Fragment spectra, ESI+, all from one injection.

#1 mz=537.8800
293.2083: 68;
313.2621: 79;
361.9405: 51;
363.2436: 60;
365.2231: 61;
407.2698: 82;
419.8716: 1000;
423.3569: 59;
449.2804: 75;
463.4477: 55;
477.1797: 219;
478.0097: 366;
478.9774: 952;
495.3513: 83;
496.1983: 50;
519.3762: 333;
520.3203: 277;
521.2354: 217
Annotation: Reads as inorganic or metal-containing ion. A better scan would help confirm this. (p = 0.78). Eluted at 904 s.

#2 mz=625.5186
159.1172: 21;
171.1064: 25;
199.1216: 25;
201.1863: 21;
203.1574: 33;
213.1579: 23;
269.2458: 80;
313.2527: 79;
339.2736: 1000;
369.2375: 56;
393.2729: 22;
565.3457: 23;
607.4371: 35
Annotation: Ion formula C41H69O4+; adduct and structure open. A better scan would help confirm this. Much of the strong signal is not assigned to this ion. Eluted at 908 s.

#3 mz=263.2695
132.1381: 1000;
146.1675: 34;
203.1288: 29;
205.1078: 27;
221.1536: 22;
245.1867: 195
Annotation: Ion formula probably C14H35N2O2+. A better scan would help confirm this. (p = 0.73). Eluted at 916 s.
Fragment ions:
132.1381 C7H18NO+ (loss of C7H17NO)

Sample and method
Species: Homo sapiens
Acquired on: LTQ Velos ETD
Study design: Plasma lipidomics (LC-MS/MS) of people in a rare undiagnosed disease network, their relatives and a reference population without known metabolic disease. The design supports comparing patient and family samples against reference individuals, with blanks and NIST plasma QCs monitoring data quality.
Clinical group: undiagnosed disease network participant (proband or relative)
Method: LC-MS/MS lipidomics positive mode
Material: blood plasma
Data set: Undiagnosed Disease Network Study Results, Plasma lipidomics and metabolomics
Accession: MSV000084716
